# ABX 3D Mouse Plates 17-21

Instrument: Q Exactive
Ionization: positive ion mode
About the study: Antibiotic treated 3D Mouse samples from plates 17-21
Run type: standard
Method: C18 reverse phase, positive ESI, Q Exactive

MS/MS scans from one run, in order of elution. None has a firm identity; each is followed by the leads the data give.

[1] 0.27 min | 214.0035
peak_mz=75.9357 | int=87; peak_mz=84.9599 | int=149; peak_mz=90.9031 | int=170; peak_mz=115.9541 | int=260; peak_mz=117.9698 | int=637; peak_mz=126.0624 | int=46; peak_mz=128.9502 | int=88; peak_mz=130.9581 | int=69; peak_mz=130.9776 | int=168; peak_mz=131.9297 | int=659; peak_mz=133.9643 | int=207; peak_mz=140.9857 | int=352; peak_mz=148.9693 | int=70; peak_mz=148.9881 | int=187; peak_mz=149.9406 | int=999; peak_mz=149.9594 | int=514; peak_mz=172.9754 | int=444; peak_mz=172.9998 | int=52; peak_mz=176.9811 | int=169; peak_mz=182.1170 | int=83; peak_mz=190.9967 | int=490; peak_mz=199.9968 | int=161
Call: Likely inorganic or metal-containing ion.

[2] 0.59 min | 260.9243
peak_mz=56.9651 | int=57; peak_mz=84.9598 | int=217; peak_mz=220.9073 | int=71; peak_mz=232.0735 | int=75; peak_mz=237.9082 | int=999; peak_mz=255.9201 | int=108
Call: Likely inorganic or metal-containing ion.

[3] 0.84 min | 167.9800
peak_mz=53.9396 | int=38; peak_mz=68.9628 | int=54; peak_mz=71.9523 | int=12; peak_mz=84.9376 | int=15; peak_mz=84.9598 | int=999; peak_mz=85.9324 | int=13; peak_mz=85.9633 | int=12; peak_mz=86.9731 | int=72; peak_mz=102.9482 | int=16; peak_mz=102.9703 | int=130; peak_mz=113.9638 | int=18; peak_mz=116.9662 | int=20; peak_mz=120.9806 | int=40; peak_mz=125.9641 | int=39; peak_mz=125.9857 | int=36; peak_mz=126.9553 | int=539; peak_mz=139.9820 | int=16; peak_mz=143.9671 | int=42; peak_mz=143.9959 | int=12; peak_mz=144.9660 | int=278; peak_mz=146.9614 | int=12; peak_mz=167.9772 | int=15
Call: Likely inorganic or metal-containing ion.

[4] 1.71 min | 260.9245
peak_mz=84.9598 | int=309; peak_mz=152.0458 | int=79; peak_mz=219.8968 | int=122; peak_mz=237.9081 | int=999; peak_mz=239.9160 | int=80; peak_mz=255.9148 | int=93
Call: Likely inorganic or metal-containing ion.

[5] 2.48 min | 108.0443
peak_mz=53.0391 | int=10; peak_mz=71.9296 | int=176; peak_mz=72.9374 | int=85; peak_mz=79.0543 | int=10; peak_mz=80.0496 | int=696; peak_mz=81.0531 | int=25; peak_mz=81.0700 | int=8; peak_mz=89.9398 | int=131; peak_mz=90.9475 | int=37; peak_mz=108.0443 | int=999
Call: Ion C6H6NO+, likely [M+H]+ of C6H5NO; structure open.
Possible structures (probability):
  Pyridine-3-carbaldehyde, O=Cc1cccnc1 as [M+H]+ 35%
  5-(hydroxymethyl)-1H-pyrrole-2-carbaldehyde, O=Cc1ccc(CO)[nH]1 as [M+H-H2O]+ 4%
  Pyridine-2-carbaldehyde, O=Cc1ccccn1 as [M+H]+ 4%
  3-(hydroxymethyl)-1H-pyrrole-2-carbaldehyde, O=Cc1[nH]ccc1CO as [M+H-H2O]+ 4%
  1,4-dihydropyridine-3-carboxylic acid, O=C(O)C1=CNC=CC1 as [M+H-H2O]+ 4%
  none of these 49%
Assigned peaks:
  80.0496 C5H6N+ (loss of CO)
  108.0443 C6H6NO+ (precursor)

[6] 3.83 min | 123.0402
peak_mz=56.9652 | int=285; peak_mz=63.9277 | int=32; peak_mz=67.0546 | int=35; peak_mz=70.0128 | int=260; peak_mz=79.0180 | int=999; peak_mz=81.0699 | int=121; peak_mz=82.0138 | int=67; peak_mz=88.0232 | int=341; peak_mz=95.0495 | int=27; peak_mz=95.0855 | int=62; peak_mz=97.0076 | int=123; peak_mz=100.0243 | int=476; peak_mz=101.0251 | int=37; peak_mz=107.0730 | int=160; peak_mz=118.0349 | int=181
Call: Tentative composition C2H7N2O4+. Possibly formed in the source.

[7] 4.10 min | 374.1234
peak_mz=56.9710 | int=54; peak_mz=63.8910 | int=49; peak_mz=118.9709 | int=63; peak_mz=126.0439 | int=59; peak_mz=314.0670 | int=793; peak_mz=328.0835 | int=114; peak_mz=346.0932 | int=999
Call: Tentative composition C19H20NO7+.
Assigned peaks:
  314.0670 C16H12NO6+ (loss of C3H8O)
  346.0932 C17H16NO7+ (loss of C2H4)

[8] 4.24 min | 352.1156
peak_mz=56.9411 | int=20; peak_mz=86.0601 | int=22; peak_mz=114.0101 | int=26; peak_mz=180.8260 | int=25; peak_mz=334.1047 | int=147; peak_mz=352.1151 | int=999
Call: Neutral losses: H2O to 334.1047. Candidate ion formulas, none certain: C18H19NNaO5+ 0.37; C13H23NO8P+ 0.24; C18H17F3NO3+ 0.08.

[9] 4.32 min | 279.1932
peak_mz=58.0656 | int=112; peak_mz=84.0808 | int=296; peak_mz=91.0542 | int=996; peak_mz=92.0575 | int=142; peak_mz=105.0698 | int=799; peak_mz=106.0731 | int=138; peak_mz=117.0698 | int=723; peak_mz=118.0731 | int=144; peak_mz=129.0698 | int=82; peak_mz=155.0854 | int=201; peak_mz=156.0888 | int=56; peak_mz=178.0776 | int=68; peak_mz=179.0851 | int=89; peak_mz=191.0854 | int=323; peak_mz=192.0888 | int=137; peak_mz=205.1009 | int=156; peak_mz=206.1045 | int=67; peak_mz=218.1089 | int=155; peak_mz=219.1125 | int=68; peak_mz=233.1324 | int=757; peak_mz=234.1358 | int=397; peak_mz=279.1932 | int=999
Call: Tentative composition C20H24N+. The selected precursor is its M+1 isotope peak.

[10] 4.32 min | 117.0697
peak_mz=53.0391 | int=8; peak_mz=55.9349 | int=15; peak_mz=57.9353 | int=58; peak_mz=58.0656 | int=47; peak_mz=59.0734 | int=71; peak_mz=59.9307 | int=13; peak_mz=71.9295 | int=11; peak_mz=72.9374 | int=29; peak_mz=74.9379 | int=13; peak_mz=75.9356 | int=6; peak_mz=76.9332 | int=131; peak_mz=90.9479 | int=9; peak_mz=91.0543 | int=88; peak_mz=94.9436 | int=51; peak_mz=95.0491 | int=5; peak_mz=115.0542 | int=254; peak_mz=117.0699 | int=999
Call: Ion formula C9H9+; adduct and structure open. This ion alone may not settle the call.

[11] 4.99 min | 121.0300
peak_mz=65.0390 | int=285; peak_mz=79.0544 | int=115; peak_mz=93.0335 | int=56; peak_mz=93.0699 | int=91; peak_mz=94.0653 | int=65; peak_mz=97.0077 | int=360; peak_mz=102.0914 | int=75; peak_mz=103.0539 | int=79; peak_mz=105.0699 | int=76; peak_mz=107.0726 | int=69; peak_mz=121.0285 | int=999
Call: Unknown.

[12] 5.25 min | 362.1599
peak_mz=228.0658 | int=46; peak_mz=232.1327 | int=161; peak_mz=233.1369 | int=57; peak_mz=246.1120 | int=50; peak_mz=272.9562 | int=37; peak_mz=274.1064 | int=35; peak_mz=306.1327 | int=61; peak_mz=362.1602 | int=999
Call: Tentative composition C19H24NO6+.
Assigned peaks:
  228.0658 C13H10NO3+
  232.1327 C14H18NO2+
  246.1120 C14H16NO3+
  274.1064 C15H16NO4+ (loss of C4H8O2)
  306.1327 C16H20NO5+ (loss of C3H4O)
  362.1602 C19H24NO6+ (precursor)

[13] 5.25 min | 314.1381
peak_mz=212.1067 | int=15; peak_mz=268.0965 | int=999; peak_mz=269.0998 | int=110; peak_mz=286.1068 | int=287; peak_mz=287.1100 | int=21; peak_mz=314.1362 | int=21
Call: [M+H]+ of C18H19NO4, probably Coumarin 314, CCOC(=O)c1cc2cc3c4c(c2oc1=O)CCCN4CCC3.
Possible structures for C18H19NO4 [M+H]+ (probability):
  Coumarin 314, CCOC(=O)c1cc2cc3c4c(c2oc1=O)CCCN4CCC3 89%
  none of these 11%
Assigned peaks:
  268.0965 C16H14NO3+ (loss of C2H6O)
  286.1068 C16H16NO4+ (loss of C2H4)
  314.1362 C18H20NO4+ (precursor)

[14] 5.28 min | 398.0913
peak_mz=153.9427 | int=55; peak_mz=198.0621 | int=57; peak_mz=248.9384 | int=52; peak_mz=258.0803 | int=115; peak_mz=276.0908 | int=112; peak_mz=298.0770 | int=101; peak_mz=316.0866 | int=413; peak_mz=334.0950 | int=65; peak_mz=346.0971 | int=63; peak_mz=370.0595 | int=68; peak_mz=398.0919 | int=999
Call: Neutral losses: C2H4 to 370.0595.
